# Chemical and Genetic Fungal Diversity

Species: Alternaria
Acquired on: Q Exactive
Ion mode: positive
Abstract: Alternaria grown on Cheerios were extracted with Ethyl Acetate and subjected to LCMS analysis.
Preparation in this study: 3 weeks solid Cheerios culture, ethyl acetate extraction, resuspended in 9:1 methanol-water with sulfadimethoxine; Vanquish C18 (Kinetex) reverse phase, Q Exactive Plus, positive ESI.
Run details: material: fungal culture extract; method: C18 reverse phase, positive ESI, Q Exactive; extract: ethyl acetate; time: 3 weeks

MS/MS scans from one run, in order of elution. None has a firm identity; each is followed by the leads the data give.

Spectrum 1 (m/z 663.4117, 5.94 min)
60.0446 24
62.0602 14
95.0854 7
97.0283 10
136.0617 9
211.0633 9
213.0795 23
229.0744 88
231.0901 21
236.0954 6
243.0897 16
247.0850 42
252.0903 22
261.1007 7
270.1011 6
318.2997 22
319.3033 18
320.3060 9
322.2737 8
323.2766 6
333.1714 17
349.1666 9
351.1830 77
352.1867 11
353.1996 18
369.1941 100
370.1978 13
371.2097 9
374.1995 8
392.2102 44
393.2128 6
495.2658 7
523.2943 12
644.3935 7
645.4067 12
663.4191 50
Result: Fragments with one fitting formula: 136.0617 C5H6N5+, 97.0283 C5H5O2+, 95.0854 C7H11+, 62.0602 C2H8NO+, 60.0446 C2H6NO+.

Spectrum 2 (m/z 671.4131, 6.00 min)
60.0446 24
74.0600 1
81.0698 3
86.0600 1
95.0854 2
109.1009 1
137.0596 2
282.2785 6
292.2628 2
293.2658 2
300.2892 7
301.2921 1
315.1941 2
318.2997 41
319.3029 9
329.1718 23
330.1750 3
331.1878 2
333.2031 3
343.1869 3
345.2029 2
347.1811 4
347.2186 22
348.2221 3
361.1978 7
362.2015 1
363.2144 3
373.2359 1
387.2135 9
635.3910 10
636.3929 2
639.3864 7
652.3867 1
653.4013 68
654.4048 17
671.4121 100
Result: Ion formula probably C37H60NaO9+. (p = 0.59).
Peak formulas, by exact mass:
- m/z 329.1718 C18H26NaO4+
- m/z 333.2031 C18H30NaO4+
- m/z 343.1869 C19H28NaO4+
- m/z 347.2186 C19H32NaO4+
- m/z 361.1978 C19H30NaO5+
- m/z 387.2135 C21H32NaO5+
- m/z 639.3864 C36H56NaO8+
- m/z 653.4013 C37H58NaO8+
- m/z 671.4121 precursor

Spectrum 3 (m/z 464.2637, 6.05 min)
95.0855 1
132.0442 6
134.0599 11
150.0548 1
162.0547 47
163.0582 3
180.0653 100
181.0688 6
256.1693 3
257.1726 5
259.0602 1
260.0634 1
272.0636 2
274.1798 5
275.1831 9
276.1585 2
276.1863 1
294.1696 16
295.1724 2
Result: Composition C25H38NO7+; not identified further. This scan alone may not settle the call. (p = 0.91).
Peak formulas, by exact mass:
- m/z 132.0442 C8H6NO+
- m/z 134.0599 C8H8NO+
- m/z 162.0547 C9H8NO2+
- m/z 180.0653 C9H10NO3+
- m/z 274.1798 C17H24NO2+
- m/z 294.1696 C16H24NO4+
